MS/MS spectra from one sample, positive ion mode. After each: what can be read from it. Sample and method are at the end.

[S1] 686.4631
81.0700 [76] "C6H9+" | 95.0856 [81] "C7H11+" | 107.0855 [88] "C8H11+" | 109.1012 [91] "C8H13+"
121.1012 [70] | 133.1013 [85] | 147.1167 [74] | 173.1327 [82] "C13H17+"
253.1951 [97] "C19H25+" | 255.2104 [93] "C19H27+" | 271.2056 [94] "C19H27O+" | 299.1997 [67] "C20H27O2+"
301.2155 [100] "C20H29O2+" | 317.2108 [74] "C20H29O3+"
ID: Ion C40H64NO8+, likely [M+NH4]+ of C40H60O8; structure open. Confidence 0.83. Elutes at 310 s.

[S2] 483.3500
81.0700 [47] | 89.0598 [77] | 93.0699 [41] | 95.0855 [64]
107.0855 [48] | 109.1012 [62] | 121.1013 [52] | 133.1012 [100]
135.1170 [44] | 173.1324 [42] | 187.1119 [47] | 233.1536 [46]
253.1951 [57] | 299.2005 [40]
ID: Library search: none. No formula scored well. By mass alone: 173.1324 C13H17+, 135.1170 C10H15+, 109.1012 C8H13+, 107.0855 C8H11+, 95.0855 C7H11+, 93.0699 C7H9+, 89.0598 C4H9O2+, 81.0700 C6H9+. Elutes at 311 s.

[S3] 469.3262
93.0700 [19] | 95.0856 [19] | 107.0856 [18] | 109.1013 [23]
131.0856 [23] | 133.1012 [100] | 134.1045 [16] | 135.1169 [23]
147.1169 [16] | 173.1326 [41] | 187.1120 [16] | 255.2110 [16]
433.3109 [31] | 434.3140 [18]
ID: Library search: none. No formula scored well. By mass alone: 173.1326 C13H17+, 135.1169 C10H15+, 109.1013 C8H13+, 107.0856 C8H11+, 95.0856 C7H11+, 93.0700 C7H9+. Elutes at 311 s.

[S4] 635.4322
81.0700 [22] "C6H9+" | 95.0855 [25] "C7H11+" | 109.1013 [36] "C8H13+" | 121.1011 [24]
133.1012 [33] | 147.1169 [30] | 159.1171 [24] | 173.1326 [47] "C13H17+"
253.1949 [37] "C19H25+" | 255.2105 [33] "C19H27+" | 271.2054 [36] "C19H27O+" | 299.2000 [36] "C20H27O2+"
301.2151 [32] "C20H29O2+" | 317.2109 [100] "C20H29O3+"
ID: Best ion formula, uncertain: C40H59O6+. Confidence 0.74. Elutes at 312 s.

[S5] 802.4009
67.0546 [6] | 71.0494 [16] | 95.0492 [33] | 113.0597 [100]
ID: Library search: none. No formula scored well. By mass alone: 113.0597 C6H9O2+, 95.0492 C6H7O+, 71.0494 C4H7O+, 67.0546 C5H7+. Elutes at 313 s.

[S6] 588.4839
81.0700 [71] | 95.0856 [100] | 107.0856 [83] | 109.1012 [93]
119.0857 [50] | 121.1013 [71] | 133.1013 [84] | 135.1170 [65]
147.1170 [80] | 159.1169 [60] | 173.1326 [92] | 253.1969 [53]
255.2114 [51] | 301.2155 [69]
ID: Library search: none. Candidate ion formulas, none certain: C33H66NO7+, score 0.86. Under C33H66NO7+: main product ions: 301.2155 C20H29O2+, 255.2114 C19H27+, 173.1326 C13H17+, 135.1170 C10H15+, 119.0857 C9H11+, 109.1012 C8H13+, 107.0856 C8H11+, 95.0856 C7H11+, 81.0700 C6H9+. Elutes at 314 s.

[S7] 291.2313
81.0701 [77] "C6H9+" | 95.0856 [100] "C7H11+" | 107.0855 [51] "C8H11+" | 109.1012 [85] "C8H13+"
121.1011 [61] | 123.1169 [57] "C9H15+" | 135.1169 [59] "C10H15+" | 149.1327 [61] "C11H17+"
175.1120 [42] "C12H15O+" | 227.1434 [71] | 245.1536 [79] | 245.2264 [64] "C18H29+ (CH2O2 lost)"
273.2210 [51] "C19H29O+ (H2O lost)" | 291.2314 [77] "C19H31O2+ (precursor)"
ID: Best ion formula, uncertain: C19H31O2+. Confidence 0.80. Elutes at 314 s.

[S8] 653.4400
95.0856 [29] "C7H11+" | 109.1011 [31] "C8H13+" | 133.1012 [28] | 159.1171 [26]
173.1326 [100] "C13H17+" | 253.1952 [45] "C19H25+" | 255.2107 [30] "C19H27+" | 271.2052 [34] "C19H27O+"
297.1846 [24] "C20H25O2+" | 299.2000 [43] "C20H27O2+" | 301.2148 [27] | 315.1953 [50] "C20H27O3+"
317.2108 [69] "C20H29O3+" | 318.2144 [29]
ID: Best ion formula, uncertain: C40H61O7+. This ion alone may not settle the call. Confidence 0.65. Elutes at 315 s.

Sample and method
Source given for the study: environmental samples
Instrument: Q Exactive
Preparation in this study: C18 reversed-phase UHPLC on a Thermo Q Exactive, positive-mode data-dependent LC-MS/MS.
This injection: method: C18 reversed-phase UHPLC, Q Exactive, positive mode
Title: EMP 500 Metabolomics
Repository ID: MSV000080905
